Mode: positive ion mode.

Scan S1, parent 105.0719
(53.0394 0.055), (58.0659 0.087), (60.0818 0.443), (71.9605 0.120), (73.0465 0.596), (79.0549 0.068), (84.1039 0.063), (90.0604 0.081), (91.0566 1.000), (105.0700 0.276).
Mass differences fit CH4O to 73.0465. By mass alone: 79.0549 C6H7+. No formula scored well. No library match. It comes off at 816 s. Collision energy 30.

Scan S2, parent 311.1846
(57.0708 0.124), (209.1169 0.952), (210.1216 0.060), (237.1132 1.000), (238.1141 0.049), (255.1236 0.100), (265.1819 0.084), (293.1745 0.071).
Likely formula C17H26O5 ([M+H]+, ion C17H27O5+). Estimated probability 0.80. It comes off at 816 s. Collision energy 30.
Peaks:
- 255.1236: C13H19O5+ (C4H8 lost)
- 237.1132: C13H17O4+ (C4H10O lost)
- 57.0708: C4H9+

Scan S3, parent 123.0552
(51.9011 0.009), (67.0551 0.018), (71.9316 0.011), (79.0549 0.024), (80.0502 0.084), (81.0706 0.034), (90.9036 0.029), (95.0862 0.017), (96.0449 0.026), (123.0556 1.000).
Likely Nicotinamide, NC(=O)c1cccnc1 (C6H6N2O, [M+H]+). Class: Pyridines and derivatives. Estimated probability 0.88. It comes off at 817 s. Collision energy 30.
Structure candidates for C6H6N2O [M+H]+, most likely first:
- Nicotinamide, NC(=O)c1cccnc1 88%
- Isonicotinamide, NC(=O)c1ccncc1 6%
- something else 6%
Peaks:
- 123.0556: precursor
- 96.0449: C5H6NO+ (HCN lost)
- 80.0502: C5H6N+ (HNCO lost)
- 67.0551: C5H7+ (CN2O lost)

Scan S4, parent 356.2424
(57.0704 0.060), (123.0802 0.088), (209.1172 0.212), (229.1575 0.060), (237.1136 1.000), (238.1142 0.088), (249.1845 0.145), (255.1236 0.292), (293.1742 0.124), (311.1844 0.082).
Ion formula probably C19H34NO5+. This spectrum alone may not be enough to confirm it. Much of the strong signal is not assigned to this ion. It comes off at 817 s. Collision energy 30.

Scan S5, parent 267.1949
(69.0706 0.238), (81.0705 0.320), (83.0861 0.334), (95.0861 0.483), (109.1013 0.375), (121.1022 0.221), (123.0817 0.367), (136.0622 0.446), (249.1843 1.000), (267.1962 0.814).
Ion formula C16H27O3+; adduct and structure open. Estimated probability 1.00. It comes off at 818 s. Collision energy 30.
Peaks:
- 267.1962: precursor
- 123.0817: C8H11O+ (C8H16O2 lost)
- 121.1022: C9H13+ (C7H14O3 lost)
- 109.1013: C8H13+ (C8H14O3 lost)
- 95.0861: C7H11+ (C9H16O3 lost)
- 83.0861: C6H11+ (C10H16O3 lost)
- 81.0705: C6H9+ (C10H18O3 lost)
- 69.0706: C5H9+ (C11H18O3 lost)

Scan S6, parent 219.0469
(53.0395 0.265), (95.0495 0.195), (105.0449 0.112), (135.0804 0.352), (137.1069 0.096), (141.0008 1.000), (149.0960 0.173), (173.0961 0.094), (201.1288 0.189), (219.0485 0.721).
Likely Diphenylsulfone, O=S(=O)(c1ccccc1)c1ccccc1 (C12H10O2S, [M+H]+). Class: Benzene and substituted derivatives. Estimated probability 0.87. It comes off at 818 s. Collision energy 30.
Structure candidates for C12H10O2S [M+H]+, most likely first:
- Diphenylsulfone, O=S(=O)(c1ccccc1)c1ccccc1 87%
- something else 13%
Peaks:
- 219.0485: precursor
- 141.0008: C6H5O2S+ (*S(=O)(=O)c1ccccc1)
- 95.0495: C6H7O+ (C6H4OS lost)
- 53.0395: C4H5+ (C8H6O2S lost)

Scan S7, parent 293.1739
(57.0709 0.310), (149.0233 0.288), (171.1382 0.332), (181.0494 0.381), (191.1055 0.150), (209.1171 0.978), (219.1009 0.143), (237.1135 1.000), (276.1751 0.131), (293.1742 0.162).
Likely formula C17H24O4 ([M+H]+, ion C17H25O4+). A better scan would help confirm this. Estimated probability 0.78. It comes off at 819 s. Collision energy 30.
Peaks:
- 293.1742: precursor
- 237.1135: C13H17O4+ (C4H8 lost)
- 209.1171: C12H17O3+ (C5H8O lost)
- 181.0494: C9H9O4+ (C8H16 lost)
- 171.1382: C10H19O2+ (C7H6O2 lost)
- 149.0233: C8H5O3+ (C9H20O lost)
- 57.0709: C4H9+

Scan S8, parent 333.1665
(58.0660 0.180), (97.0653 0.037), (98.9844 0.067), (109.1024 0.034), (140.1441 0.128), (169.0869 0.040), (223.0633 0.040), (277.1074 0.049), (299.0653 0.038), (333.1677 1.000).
Ion formula probably C17H26NaO5+. This ion alone may not settle the call. It comes off at 819 s. Collision energy 30.

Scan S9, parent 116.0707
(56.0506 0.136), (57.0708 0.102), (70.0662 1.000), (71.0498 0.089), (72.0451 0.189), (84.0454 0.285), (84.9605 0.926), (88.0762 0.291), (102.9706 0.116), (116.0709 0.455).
Likely formula C5H9NO2 ([M+H]+, ion C5H10NO2+). A better scan would help confirm this. Estimated probability 0.84. It comes off at 820 s. Collision energy 30.
Peaks:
- 116.0709: precursor
- 88.0762: C4H10NO+ (CO lost)
- 84.0454: C4H6NO+ (CH4O lost)
- 72.0451: C3H6NO+ (C2H4O lost)
- 71.0498: C4H7O+ (CH3NO lost)
- 70.0662: C4H8N+ (CH2O2 lost)
- 57.0708: C4H9+ (CHNO2 lost)
- 56.0506: C3H6N+ (C2H4O2 lost)

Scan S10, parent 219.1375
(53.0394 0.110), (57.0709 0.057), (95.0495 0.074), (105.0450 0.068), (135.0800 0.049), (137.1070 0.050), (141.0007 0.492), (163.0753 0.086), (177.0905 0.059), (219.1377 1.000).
Likely formula C14H18O2 ([M+H]+, ion C14H19O2+). It comes off at 820 s. Collision energy 30.

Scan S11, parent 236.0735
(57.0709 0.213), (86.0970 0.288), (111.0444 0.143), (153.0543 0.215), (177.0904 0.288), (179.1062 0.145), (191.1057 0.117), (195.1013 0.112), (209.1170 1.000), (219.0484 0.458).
Likely formula C12H10O2S ([M+NH4]+, ion C12H14NO2S+). It comes off at 821 s. Collision energy 30.

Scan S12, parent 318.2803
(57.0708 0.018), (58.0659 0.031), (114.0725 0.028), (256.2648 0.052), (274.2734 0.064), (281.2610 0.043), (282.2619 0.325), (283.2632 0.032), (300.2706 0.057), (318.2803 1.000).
Mass differences fit H2O to 300.2706, 2 H2O to 282.2619. No formula scored well. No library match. It comes off at 821 s. Collision energy 30.

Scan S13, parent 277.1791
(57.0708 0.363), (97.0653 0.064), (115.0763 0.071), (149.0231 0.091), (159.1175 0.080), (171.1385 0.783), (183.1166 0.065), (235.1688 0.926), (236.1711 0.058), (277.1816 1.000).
Ion formula C17H25O3+; adduct and structure open. Estimated probability 0.99. It comes off at 821 s. Collision energy 30.
Structure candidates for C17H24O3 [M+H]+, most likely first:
- (2,6-ditert-butyl-4-formylphenyl) acetate, CC(=O)Oc1c(C(C)(C)C)cc(C=O)cc1C(C)(C)C 30%
- 3,5-Di-tert-butyl-4-hydroxycinnamic acid, (E)-, CC(C)(C)c1cc(C=CC(=O)O)cc(C(C)(C)C)c1O 4%
- (2,4-ditert-butyl-6-formylphenyl) acetate, CC(=O)Oc1c(C=O)cc(C(C)(C)C)cc1C(C)(C)C 3%
- 1-(3,5-ditert-butyl-4-hydroxyphenyl)propane-1,2-dione, CC(=O)C(=O)c1cc(C(C)(C)C)c(O)c(C(C)(C)C)c1 3%
- something else 60%
Peaks:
- 277.1816: precursor
- 183.1166: C14H15+ (C3H10O3 lost)
- 171.1385: C10H19O2+ (C7H6O lost)
- 159.1175: C12H15+ (C5H10O3 lost)
- 149.0231: C8H5O3+ (C9H20 lost)
- 115.0763: C6H11O2+ (C11H14O lost)
- 97.0653: C6H9O+ (C11H16O2 lost)
- 57.0708: C4H9+

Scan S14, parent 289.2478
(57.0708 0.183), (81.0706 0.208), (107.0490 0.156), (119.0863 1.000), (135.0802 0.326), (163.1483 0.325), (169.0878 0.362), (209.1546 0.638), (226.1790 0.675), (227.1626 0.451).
By mass alone: 81.0706 C6H9+. No formula scored well. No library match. It comes off at 821 s. Collision energy 30.

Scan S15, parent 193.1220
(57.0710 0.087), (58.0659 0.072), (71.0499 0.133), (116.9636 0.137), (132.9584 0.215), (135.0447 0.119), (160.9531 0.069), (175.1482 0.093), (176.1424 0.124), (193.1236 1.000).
Likely formula C12H16O2 ([M+H]+, ion C12H17O2+). It comes off at 822 s. Collision energy 30.

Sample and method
Species: Homo sapiens
Mass spectrometer: Agilent 6545 QTOF
Preparation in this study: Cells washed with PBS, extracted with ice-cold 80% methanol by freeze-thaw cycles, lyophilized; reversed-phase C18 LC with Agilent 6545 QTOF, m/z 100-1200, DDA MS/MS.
Extract: 80% methanol
Material: breast cancer cells
Strain: MDA-MB-231
Genotype: KDM2B knockdown (shKDM2B)
Run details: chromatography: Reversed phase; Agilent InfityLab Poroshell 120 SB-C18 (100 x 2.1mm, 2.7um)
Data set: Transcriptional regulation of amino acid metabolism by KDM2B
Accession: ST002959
